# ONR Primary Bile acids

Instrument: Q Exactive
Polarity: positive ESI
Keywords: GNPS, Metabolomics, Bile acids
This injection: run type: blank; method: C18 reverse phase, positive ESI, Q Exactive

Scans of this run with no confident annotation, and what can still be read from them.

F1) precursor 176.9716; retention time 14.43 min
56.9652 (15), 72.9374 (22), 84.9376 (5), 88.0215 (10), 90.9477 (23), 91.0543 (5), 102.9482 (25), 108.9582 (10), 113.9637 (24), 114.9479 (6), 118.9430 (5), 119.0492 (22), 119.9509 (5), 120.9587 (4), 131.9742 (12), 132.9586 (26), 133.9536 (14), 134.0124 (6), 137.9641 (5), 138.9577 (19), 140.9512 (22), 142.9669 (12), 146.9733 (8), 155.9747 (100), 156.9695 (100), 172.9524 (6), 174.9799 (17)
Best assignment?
Likely inorganic or metal-containing ion.

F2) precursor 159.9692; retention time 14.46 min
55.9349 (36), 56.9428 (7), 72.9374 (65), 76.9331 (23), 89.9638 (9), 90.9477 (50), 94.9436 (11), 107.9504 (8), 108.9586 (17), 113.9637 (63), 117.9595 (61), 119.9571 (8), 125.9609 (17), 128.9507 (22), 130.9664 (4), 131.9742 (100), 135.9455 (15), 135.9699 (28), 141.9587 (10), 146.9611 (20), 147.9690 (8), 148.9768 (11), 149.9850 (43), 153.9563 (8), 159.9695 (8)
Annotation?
Likely inorganic or metal-containing ion.

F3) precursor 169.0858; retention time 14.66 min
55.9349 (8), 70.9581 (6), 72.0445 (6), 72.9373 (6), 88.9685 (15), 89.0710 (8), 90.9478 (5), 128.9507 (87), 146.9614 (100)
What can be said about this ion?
Best ion formula, uncertain: C9H13O3+. This spectrum alone may not be enough to confirm it. Some main peaks are unassigned, so the spectrum may be mixed.

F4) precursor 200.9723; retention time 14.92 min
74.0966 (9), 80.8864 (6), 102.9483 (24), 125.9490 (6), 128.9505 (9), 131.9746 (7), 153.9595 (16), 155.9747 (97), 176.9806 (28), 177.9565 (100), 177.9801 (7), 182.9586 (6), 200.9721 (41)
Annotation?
Likely inorganic or metal-containing ion.

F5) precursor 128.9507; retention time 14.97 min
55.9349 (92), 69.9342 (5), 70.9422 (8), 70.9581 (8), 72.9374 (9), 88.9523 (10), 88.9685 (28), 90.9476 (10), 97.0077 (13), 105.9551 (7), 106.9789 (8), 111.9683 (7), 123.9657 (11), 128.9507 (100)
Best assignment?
Likely inorganic or metal-containing ion.

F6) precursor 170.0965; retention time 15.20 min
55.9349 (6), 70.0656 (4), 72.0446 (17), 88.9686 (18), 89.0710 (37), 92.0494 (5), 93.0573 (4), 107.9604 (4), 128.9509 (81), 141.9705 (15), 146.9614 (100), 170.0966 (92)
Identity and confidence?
Best ion formula, uncertain: C12H12N+. Some main peaks are unassigned, so the spectrum may be mixed.

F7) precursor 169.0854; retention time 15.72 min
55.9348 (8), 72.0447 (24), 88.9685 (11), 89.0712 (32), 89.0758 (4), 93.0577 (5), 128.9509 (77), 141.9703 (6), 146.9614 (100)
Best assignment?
No confident match or formula.

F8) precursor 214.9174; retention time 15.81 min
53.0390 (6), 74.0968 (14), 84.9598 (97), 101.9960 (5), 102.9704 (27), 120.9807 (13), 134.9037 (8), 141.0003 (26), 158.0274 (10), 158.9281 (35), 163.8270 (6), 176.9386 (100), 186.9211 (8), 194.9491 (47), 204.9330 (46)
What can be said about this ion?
Likely inorganic or metal-containing ion.

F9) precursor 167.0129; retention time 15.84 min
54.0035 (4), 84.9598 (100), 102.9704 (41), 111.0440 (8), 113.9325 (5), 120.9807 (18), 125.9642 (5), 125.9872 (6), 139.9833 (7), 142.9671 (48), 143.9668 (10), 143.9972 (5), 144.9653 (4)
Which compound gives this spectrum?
Likely inorganic or metal-containing ion.

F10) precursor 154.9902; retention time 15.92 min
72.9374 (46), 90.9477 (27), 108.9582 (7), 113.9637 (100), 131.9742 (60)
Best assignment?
Likely inorganic or metal-containing ion.

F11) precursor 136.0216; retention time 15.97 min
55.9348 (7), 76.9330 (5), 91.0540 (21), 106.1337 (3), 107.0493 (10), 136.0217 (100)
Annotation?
Best ion formula, uncertain: C7H6NS+.

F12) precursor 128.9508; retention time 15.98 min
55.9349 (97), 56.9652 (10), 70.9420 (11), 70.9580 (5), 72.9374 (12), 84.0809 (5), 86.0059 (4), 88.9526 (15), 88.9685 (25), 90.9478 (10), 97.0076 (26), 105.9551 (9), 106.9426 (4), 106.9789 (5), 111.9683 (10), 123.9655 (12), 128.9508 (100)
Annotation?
Likely inorganic or metal-containing ion.
